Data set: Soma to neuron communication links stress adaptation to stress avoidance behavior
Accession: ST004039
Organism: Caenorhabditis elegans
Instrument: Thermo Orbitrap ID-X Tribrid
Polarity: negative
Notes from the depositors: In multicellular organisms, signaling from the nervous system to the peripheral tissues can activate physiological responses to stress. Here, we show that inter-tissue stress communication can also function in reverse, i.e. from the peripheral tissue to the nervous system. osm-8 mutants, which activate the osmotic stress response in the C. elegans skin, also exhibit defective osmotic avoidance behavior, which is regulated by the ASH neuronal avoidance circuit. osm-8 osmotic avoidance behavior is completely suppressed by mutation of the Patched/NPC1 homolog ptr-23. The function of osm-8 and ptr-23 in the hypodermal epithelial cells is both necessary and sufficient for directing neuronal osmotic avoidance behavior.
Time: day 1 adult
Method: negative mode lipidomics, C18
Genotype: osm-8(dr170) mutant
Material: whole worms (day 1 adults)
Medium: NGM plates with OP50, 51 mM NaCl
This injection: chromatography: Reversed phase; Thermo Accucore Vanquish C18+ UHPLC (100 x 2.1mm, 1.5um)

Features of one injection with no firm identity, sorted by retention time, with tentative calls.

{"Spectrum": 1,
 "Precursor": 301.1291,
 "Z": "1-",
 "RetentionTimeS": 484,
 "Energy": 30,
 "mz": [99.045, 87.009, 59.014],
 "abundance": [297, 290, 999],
 "annotation": ["C5H7O2-", "C3H3O3-", "C2H3O2-"]}
Tentative composition C14H21O7-. Estimated probability 0.87. The spectrum may be mixed.

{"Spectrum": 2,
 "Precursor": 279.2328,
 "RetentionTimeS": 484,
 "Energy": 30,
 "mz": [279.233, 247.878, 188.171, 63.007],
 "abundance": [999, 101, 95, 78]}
Tentative composition C18H31O2-. Another ion of the same compound would help confirm this.

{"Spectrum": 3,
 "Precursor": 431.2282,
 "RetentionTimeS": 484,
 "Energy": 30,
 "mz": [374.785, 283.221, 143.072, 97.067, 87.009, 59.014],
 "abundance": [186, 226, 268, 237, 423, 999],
 "annotation": ["", "", "C7H11O3-", "C6H9O-", "C3H3O3-", "C2H3O2-"]}
Tentative composition C21H35O9-. Estimated probability 0.85.

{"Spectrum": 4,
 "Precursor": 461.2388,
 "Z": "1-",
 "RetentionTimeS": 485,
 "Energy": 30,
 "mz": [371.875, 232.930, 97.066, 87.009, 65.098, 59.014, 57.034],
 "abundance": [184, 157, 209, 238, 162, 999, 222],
 "annotation": ["", "", "C6H9O-", "C3H3O3-", "", "C2H3O2-", "C3H5O-"]}
Tentative composition C22H37O10-. Estimated probability 0.62. The spectrum may be mixed.

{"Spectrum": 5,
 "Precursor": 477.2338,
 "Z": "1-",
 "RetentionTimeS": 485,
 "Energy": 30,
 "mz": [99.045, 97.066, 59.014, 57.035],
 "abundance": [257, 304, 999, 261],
 "annotation": ["C5H7O2-", "C6H9O-", "C2H3O2-", "C3H5O-"]}
Tentative composition C22H37O11-. Estimated probability 0.72. The spectrum may be mixed.

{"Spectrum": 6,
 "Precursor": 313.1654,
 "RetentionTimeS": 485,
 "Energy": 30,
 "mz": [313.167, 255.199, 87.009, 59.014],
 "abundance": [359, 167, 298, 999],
 "annotation": ["C16H25O6- (precursor)", "", "C3H3O3-", "C2H3O2-"]}
Tentative composition C16H25O6-. Estimated probability 0.61. The spectrum may be mixed.

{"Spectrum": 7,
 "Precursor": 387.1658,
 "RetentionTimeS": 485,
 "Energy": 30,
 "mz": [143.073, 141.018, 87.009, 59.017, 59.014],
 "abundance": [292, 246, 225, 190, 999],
 "annotation": ["", "", "C3H3O3-", "", "C2H3O2-"]}
Tentative composition C18H27O9-. Estimated probability 0.57. The spectrum may be mixed.

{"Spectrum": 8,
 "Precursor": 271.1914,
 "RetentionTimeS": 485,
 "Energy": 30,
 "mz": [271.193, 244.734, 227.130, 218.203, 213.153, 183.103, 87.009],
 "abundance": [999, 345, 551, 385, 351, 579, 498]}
Tentative composition C15H27O4-. This scan alone may not settle the call. The spectrum may be mixed.

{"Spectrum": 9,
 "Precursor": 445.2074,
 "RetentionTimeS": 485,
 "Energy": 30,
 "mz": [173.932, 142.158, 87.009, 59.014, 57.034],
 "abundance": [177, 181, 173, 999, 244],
 "annotation": ["", "", "C3H3O3-", "C2H3O2-", "C3H5O-"]}
Tentative composition C21H33O10-. This scan alone may not settle the call. Estimated probability 0.77. The spectrum may be mixed.

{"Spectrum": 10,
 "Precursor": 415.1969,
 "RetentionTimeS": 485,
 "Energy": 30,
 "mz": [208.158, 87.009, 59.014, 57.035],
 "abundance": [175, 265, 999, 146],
 "annotation": ["", "C3H3O3-", "C2H3O2-", "C3H5O-"]}
Tentative composition C20H31O9-. Estimated probability 0.64. The spectrum may be mixed.

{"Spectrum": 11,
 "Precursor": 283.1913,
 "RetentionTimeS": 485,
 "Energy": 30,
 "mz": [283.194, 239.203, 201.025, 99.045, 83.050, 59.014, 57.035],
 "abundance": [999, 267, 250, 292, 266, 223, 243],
 "annotation": ["C16H27O4- (precursor)", "", "", "C5H7O2- (loss of C11H20O2)", "C5H7O-", "C2H3O2-", "C3H5O-"]}
Ion C16H27O4-, likely [M-H]- of C16H28O4; structure open. This scan alone may not settle the call. Estimated probability 0.77. The spectrum may be mixed.

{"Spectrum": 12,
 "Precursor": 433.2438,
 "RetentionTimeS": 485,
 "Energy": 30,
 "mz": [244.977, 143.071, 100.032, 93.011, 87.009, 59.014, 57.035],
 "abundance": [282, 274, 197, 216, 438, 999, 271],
 "annotation": ["", "C7H11O3-", "", "", "C3H3O3-", "C2H3O2-", "C3H5O-"]}
Tentative composition C21H37O9-. This scan alone may not settle the call. Estimated probability 0.81. The spectrum may be mixed.

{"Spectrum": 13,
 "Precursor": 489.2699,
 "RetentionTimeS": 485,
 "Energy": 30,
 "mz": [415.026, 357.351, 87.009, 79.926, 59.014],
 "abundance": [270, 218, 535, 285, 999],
 "annotation": ["", "", "C3H3O3-", "", "C2H3O2-"]}
Tentative composition C24H41O10-. Another ion of the same compound would help confirm this. Estimated probability 0.77. The spectrum may be mixed.

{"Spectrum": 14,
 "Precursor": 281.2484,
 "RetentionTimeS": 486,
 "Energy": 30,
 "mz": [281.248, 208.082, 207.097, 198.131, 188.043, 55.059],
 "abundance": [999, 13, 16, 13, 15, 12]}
Composition C18H33O2-; not identified further. This scan alone may not settle the call.

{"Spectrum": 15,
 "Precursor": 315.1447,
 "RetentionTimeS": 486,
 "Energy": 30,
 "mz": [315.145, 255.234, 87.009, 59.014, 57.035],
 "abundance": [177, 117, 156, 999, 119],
 "annotation": ["C15H23O7- (precursor)", "", "C3H3O3-", "C2H3O2-", "C3H5O-"]}
Composition C15H23O7-; not identified further. This scan alone may not settle the call. Estimated probability 0.93.
